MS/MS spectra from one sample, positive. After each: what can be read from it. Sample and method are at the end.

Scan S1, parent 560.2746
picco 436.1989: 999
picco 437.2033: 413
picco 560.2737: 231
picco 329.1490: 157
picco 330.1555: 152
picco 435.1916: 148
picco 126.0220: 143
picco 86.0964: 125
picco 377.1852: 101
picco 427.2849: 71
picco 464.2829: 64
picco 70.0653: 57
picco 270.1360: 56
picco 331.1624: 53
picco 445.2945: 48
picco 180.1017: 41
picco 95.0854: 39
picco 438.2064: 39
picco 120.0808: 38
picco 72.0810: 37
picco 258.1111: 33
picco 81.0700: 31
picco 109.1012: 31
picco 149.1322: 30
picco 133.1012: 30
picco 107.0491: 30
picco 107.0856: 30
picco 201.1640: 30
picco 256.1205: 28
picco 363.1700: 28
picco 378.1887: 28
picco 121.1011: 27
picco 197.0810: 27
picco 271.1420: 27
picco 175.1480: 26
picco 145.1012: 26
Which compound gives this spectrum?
Best ion formula, uncertain: C27H46NO7S2+. A better scan would help confirm this. Observed at 220 s.

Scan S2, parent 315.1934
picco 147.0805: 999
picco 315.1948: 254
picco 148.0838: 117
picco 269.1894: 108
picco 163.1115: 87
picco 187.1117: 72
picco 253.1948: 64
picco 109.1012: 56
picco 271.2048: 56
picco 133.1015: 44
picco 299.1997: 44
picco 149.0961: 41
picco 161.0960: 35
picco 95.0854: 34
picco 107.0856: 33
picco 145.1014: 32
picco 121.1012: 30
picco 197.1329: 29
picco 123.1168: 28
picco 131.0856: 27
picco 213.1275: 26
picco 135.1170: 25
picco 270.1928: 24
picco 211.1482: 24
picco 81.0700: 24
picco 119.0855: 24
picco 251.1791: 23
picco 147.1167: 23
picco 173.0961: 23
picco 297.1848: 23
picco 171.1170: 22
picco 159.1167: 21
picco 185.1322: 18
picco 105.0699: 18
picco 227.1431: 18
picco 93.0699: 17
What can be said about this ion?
Likely formula C20H26O3 ([M+H]+, ion C20H27O3+). Observed at 259 s.
Peak assignments: 109.1012 C8H13+; 133.1015 C10H13+; 147.0805 C10H11O+; 149.0961 C10H13O+; 163.1115 C11H15O+; 187.1117 C13H15O+; 253.1948 C19H25+; 269.1894 C19H25O+; 271.2048 C19H27O+; 315.1948 C20H27O3+ precursor
Candidates for C20H26O3 [M+H]+, with the chance of each: CC(C)c1ccc2c(c1)C(=O)CC1C(C)(C(=O)O)CCCC21C, p=0.30; C=C(C)c1ccc2c(c1)CCC1C(C)(CCCC1(C)C(=O)O)O2, p=0.04; 12-Oxograndiflorenic acid, C=C1CC23CCC4C(C)(C(=O)O)CCCC4(C)C2=CC(=O)C1C3, p=0.03; other, p=0.63

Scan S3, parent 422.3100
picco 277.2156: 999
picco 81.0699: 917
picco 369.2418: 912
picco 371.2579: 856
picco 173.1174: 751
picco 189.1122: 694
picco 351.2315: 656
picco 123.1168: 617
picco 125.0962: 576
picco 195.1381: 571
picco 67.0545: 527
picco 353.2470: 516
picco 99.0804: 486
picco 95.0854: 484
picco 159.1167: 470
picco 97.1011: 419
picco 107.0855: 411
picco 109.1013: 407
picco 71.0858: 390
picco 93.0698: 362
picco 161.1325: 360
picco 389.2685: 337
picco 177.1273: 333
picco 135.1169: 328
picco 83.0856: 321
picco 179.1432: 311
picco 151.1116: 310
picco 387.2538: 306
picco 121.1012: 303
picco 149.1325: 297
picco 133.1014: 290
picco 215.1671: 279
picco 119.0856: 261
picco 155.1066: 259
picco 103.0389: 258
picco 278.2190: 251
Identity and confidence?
The ion is C21H44NO7+. Likely class: Fatty Acyls. A better scan would help confirm this. Observed at 226 s.
Peak assignments: 67.0545 C5H7+; 71.0858 C5H11+; 81.0699 C6H9+; 83.0856 C6H11+; 93.0698 C7H9+; 95.0854 C7H11+; 97.1011 C7H13+; 99.0804 C6H11O+; 103.0389 C4H7O3+; 107.0855 C8H11+; 109.1013 C8H13+; 119.0856 C9H11+; 121.1012 C9H13+; 123.1168 C9H15+; 125.0962 C8H13O+; 133.1014 C10H13+; 135.1169 C10H15+; 149.1325 C11H17+; 151.1116 C10H15O+; 155.1066 C9H15O2+; 159.1167 C12H15+; 161.1325 C12H17+; 173.1174 C9H17O3+; 177.1273 C12H17O+; 179.1432 C12H19O+; 189.1122 C9H17O4+; 195.1381 C12H19O2+; 277.2156 C18H29O2+

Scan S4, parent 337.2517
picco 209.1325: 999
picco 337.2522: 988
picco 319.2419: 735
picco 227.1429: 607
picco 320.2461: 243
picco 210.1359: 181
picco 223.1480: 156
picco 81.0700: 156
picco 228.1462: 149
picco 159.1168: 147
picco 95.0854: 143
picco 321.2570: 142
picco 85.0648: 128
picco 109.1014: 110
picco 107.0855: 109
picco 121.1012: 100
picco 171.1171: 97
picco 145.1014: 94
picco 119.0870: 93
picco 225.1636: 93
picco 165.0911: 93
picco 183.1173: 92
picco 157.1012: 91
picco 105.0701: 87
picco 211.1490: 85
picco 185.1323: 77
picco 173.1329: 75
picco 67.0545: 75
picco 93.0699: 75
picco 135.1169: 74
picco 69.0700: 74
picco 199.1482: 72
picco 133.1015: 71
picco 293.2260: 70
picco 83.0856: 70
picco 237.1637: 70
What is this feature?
Best ion formula, uncertain: C24H33O+. Observed at 264 s.
Peak assignments: 67.0545 C5H7+; 69.0700 C5H9+; 81.0700 C6H9+; 83.0856 C6H11+; 85.0648 C5H9O+; 93.0699 C7H9+; 95.0854 C7H11+; 105.0701 C8H9+; 107.0855 C8H11+; 109.1014 C8H13+; 121.1012 C9H13+; 133.1015 C10H13+; 135.1169 C10H15+; 145.1014 C11H13+; 157.1012 C12H13+; 159.1168 C12H15+; 171.1171 C13H15+; 173.1329 C13H17+; 183.1173 C14H15+; 185.1323 C14H17+; 199.1482 C15H19+; 209.1325 C16H17+; 211.1490 C16H19+; 223.1480 C17H19+; 225.1636 C17H21+; 227.1429 C16H19O+; 237.1637 C18H21+; 293.2260 C22H29+; 319.2419 C24H31+; 337.2522 C24H33O+ precursor

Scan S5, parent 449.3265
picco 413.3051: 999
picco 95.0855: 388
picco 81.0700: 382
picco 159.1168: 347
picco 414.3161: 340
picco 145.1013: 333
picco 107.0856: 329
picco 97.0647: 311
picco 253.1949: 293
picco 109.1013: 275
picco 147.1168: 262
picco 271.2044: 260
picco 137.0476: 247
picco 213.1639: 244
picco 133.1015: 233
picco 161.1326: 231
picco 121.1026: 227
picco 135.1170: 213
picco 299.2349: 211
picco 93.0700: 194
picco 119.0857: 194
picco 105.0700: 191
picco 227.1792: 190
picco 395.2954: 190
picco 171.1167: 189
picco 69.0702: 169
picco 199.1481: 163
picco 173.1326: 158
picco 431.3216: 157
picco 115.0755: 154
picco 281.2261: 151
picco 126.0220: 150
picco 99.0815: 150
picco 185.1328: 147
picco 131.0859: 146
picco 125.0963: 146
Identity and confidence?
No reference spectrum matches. Formula: undetermined. Neutral losses: 2 H2O to 413.3051, 3 H2O to 395.2954. Small ions: 173.1326 C13H17+, 171.1167 C13H15+, 161.1326 C12H17+, 159.1168 C12H15+, 147.1168 C11H15+, 145.1013 C11H13+, 135.1170 C10H15+, 133.1015 C10H13+, 131.0859 C10H11+, 119.0857 C9H11+, 109.1013 C8H13+, 107.0856 C8H11+, 105.0700 C8H9+, 99.0815 C6H11O+, 95.0855 C7H11+, 93.0700 C7H9+, 81.0700 C6H9+, 69.0702 C5H9+. Observed at 234 s.

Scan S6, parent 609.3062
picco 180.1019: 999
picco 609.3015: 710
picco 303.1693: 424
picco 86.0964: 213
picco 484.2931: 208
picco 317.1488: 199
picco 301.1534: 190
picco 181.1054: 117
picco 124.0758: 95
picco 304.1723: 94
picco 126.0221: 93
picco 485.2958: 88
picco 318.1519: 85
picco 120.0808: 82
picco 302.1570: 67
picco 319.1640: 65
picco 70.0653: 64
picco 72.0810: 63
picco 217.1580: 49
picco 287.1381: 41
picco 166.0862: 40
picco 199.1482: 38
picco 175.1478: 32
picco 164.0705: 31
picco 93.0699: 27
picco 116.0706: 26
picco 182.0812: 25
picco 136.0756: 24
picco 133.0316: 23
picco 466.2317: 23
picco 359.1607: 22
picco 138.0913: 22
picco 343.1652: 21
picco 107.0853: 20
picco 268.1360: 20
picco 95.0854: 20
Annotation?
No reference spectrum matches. Formula: undetermined. Small ions: 120.0808 C8H10N+, 86.0964 C5H12N+, 72.0810 C4H10N+, 70.0653 C4H8N+. Possible markers: 86.0964 (leucine or isoleucine immonium). Observed at 212 s.

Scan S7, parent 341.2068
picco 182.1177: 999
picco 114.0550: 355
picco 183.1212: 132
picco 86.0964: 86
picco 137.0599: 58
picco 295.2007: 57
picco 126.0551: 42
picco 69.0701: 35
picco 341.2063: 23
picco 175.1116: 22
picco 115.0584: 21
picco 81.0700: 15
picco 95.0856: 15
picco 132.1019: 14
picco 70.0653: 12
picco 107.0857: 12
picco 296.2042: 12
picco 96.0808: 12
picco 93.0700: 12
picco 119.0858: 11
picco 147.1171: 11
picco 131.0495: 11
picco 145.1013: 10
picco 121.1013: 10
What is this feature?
Likely formula C17H28N2O5 ([M+H]+, ion C17H29N2O5+). Likely class: Carboxylic acids and derivatives. A better scan would help confirm this. Observed at 210 s.
Peak assignments: 86.0964 C5H12N+; 114.0550 C5H8NO2+; 126.0551 C6H8NO2+; 137.0599 C8H9O2+; 182.1177 C10H16NO2+; 295.2007 C16H27N2O3+; 341.2063 C17H29N2O5+ precursor

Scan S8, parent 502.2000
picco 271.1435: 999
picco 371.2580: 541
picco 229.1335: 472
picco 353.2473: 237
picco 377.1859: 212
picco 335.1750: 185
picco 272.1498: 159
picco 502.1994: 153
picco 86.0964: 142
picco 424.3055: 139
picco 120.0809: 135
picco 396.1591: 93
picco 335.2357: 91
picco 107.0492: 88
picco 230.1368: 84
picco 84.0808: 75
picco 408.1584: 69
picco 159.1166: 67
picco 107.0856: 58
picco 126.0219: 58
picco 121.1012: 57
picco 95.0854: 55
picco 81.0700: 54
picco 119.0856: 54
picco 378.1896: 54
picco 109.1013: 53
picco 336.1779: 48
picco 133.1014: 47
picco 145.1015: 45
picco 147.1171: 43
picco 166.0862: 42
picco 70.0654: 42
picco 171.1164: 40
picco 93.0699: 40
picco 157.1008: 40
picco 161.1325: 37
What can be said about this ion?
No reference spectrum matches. Formula: undetermined. Small ions: 159.1166 C12H15+, 121.1012 C9H13+, 120.0809 C8H10N+, 119.0856 C9H11+, 109.1013 C8H13+, 107.0856 C8H11+, 95.0854 C7H11+, 86.0964 C5H12N+, 84.0808 C5H10N+, 81.0700 C6H9+. Observed at 221 s.

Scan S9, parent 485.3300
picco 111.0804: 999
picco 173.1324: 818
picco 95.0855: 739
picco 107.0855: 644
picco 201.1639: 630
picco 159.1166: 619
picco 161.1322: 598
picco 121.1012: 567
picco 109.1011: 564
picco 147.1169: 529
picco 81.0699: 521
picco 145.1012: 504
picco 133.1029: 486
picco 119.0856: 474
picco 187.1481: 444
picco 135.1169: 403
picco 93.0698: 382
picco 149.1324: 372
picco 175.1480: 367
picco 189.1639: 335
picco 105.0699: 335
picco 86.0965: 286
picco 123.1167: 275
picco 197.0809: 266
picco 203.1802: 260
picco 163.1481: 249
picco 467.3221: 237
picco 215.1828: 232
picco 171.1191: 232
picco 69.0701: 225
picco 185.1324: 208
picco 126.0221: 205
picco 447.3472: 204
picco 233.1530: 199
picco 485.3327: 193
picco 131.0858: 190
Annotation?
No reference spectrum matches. Formula: undetermined. Neutral losses: H2O to 467.3221. Small ions: 173.1324 C13H17+, 163.1481 C12H19+, 161.1322 C12H17+, 159.1166 C12H15+, 149.1324 C11H17+, 147.1169 C11H15+, 145.1012 C11H13+, 135.1169 C10H15+, 131.0858 C10H11+, 123.1167 C9H15+, 121.1012 C9H13+, 119.0856 C9H11+, 109.1011 C8H13+, 107.0855 C8H11+, 105.0699 C8H9+, 95.0855 C7H11+, 93.0698 C7H9+, 86.0965 C5H12N+, 81.0699 C6H9+, 69.0701 C5H9+. Possible markers: 86.0965 (leucine or isoleucine immonium). Observed at 253 s.

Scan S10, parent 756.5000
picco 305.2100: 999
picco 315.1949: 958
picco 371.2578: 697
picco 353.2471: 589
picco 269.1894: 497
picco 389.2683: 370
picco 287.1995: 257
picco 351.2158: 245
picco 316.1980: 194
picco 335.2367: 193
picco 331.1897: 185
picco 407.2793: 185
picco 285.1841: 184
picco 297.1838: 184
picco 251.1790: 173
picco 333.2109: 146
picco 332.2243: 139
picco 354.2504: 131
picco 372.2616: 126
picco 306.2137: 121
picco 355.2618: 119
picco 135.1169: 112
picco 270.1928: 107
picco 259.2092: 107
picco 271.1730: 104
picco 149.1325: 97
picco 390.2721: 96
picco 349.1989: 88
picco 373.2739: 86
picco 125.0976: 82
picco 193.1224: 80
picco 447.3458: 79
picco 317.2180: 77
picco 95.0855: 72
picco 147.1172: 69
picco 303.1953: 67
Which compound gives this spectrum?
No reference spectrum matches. Formula: undetermined. Small ions: 149.1325 C11H17+, 147.1172 C11H15+, 135.1169 C10H15+, 95.0855 C7H11+. Observed at 246 s.

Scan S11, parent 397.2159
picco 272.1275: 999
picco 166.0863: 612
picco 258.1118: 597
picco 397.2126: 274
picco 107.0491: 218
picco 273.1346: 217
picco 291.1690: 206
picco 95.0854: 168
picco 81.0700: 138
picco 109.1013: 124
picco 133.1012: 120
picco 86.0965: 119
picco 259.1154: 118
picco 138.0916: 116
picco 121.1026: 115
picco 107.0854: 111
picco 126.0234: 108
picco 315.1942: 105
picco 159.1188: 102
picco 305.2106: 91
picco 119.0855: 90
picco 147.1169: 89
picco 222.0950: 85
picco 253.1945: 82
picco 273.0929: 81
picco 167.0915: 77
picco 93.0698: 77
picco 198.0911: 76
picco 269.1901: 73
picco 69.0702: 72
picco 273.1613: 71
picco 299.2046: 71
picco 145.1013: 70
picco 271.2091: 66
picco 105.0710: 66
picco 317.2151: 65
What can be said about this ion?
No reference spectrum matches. Formula: undetermined. Small ions: 147.1169 C11H15+, 145.1013 C11H13+, 133.1012 C10H13+, 119.0855 C9H11+, 109.1013 C8H13+, 107.0854 C8H11+, 105.0710 C8H9+, 95.0854 C7H11+, 93.0698 C7H9+, 86.0965 C5H12N+, 81.0700 C6H9+, 69.0702 C5H9+. Observed at 215 s.

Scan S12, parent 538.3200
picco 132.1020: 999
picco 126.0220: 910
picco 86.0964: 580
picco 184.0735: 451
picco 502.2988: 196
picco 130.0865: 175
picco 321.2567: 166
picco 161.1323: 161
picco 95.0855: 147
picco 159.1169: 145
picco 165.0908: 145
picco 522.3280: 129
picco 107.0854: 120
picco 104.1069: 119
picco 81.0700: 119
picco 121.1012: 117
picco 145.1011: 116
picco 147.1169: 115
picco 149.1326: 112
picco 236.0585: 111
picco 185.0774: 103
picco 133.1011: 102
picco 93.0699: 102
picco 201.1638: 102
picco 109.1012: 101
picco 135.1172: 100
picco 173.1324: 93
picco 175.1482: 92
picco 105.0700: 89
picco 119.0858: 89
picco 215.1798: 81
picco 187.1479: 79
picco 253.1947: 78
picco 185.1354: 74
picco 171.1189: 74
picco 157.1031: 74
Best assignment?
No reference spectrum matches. Ranked ion formulas (unconfirmed): C29H48NO6S+, score 0.32. Neutral losses: 2 H2O to 502.2988. Small ions: 173.1324 C13H17+, 161.1323 C12H17+, 159.1169 C12H15+, 149.1326 C11H17+, 147.1169 C11H15+, 145.1011 C11H13+, 135.1172 C10H15+, 133.1011 C10H13+, 121.1012 C9H13+, 119.0858 C9H11+, 109.1012 C8H13+, 107.0854 C8H11+, 105.0700 C8H9+, 104.1069 C5H14NO+, 95.0855 C7H11+, 93.0699 C7H9+, 86.0964 C5H12N+, 81.0700 C6H9+. Observed at 259 s.

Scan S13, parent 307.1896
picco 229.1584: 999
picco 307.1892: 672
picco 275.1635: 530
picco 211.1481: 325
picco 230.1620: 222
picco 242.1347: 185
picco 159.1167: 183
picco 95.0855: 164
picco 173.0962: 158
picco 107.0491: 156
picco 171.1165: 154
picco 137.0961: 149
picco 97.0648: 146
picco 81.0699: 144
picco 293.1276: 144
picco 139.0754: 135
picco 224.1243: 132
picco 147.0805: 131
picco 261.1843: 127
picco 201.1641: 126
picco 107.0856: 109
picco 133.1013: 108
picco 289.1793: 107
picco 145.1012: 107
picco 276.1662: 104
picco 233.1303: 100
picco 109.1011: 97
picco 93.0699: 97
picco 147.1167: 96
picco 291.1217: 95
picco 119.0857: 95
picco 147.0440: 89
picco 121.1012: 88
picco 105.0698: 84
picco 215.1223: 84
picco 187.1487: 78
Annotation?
Likely formula C18H26O4 ([M+H]+, ion C18H27O4+). Observed at 238 s.
Peak assignments: 81.0699 C6H9+; 93.0699 C7H9+; 95.0855 C7H11+; 97.0648 C6H9O+; 105.0698 C8H9+; 107.0491 C7H7O+; 107.0856 C8H11+; 109.1011 C8H13+; 119.0857 C9H11+; 121.1012 C9H13+; 133.1013 C10H13+; 137.0961 C9H13O+; 139.0754 C8H11O2+; 145.1012 C11H13+; 147.0440 C9H7O2+; 147.0805 C10H11O+; 147.1167 C11H15+; 159.1167 C12H15+; 171.1165 C13H15+; 173.0962 C12H13O+; 187.1487 C14H19+; 201.1641 C15H21+; 211.1481 C16H19+; 229.1584 C16H21O+; 261.1843 C17H25O2+; 275.1635 C17H23O3+; 289.1793 C18H25O3+; 307.1892 C18H27O4+ precursor

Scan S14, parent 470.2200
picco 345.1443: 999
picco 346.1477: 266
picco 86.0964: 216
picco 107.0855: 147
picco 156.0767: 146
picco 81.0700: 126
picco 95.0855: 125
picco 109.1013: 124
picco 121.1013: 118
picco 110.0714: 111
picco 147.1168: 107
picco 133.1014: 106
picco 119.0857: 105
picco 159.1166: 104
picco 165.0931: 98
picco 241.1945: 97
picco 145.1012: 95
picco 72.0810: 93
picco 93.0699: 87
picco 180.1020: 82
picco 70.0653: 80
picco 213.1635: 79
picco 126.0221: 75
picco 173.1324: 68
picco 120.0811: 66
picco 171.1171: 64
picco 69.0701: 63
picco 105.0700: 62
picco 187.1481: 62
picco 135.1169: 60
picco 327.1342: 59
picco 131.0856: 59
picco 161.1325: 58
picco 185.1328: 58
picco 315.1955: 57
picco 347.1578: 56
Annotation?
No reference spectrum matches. Formula: undetermined. Small ions: 173.1324 C13H17+, 171.1171 C13H15+, 161.1325 C12H17+, 159.1166 C12H15+, 147.1168 C11H15+, 145.1012 C11H13+, 135.1169 C10H15+, 133.1014 C10H13+, 131.0856 C10H11+, 121.1013 C9H13+, 120.0811 C8H10N+, 119.0857 C9H11+, 109.1013 C8H13+, 107.0855 C8H11+, 105.0700 C8H9+, 95.0855 C7H11+, 93.0699 C7H9+, 86.0964 C5H12N+, 81.0700 C6H9+, 72.0810 C4H10N+, 70.0653 C4H8N+, 69.0701 C5H9+. Possible markers: 86.0964 (leucine or isoleucine immonium). Observed at 214 s.

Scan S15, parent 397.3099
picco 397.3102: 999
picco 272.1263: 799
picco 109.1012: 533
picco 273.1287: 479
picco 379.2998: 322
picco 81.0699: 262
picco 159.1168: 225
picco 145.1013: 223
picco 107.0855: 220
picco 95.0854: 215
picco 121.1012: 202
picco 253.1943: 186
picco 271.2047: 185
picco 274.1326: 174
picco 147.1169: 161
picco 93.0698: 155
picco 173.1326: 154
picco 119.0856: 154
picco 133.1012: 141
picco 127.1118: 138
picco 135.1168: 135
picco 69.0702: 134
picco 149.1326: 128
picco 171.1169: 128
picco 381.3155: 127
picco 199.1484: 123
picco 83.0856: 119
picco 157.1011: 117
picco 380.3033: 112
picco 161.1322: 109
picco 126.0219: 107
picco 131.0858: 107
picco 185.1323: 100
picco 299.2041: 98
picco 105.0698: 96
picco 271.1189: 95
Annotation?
The ion is C27H41O2+. Likely class: Steroids and steroid derivatives. Observed at 230 s.
Peak assignments: 69.0702 C5H9+; 81.0699 C6H9+; 83.0856 C6H11+; 93.0698 C7H9+; 95.0854 C7H11+; 105.0698 C8H9+; 107.0855 C8H11+; 109.1012 C8H13+; 119.0856 C9H11+; 121.1012 C9H13+; 127.1118 C8H15O+; 131.0858 C10H11+; 133.1012 C10H13+; 135.1168 C10H15+; 145.1013 C11H13+; 147.1169 C11H15+; 149.1326 C11H17+; 157.1011 C12H13+; 159.1168 C12H15+; 161.1322 C12H17+; 171.1169 C13H15+; 173.1326 C13H17+; 185.1323 C14H17+; 199.1484 C15H19+; 253.1943 C19H25+; 271.2047 C19H27O+; 379.2998 C27H39O+; 397.3102 C27H41O2+ precursor

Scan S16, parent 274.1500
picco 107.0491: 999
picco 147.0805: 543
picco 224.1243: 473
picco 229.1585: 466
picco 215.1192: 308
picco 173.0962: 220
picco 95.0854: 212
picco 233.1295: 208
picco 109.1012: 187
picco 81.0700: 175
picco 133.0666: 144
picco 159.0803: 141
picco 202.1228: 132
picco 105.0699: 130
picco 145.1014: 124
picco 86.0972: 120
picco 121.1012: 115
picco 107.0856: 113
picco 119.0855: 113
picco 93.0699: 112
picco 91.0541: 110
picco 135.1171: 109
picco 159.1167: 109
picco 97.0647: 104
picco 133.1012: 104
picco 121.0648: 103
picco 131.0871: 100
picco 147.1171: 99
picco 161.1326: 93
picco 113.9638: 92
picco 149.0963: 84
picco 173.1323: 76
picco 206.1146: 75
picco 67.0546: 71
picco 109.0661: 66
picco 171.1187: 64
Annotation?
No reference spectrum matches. Formula: undetermined. Small ions: 109.0661 C7H9O+, 86.0972 C5H12N+, 67.0546 C5H7+. Observed at 247 s.

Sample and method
Sample origin: Mus musculus
Mass spectrometer: Q Exactive
Run details: health: obstructive sleep apnea model; medium: high-fat diet; genotype: Ldlr knockout; material: feces; time: age 14 weeks; treatment: intermittent hypoxia and hypercapnia; method: RPLC positive mode Q Exactive
Project: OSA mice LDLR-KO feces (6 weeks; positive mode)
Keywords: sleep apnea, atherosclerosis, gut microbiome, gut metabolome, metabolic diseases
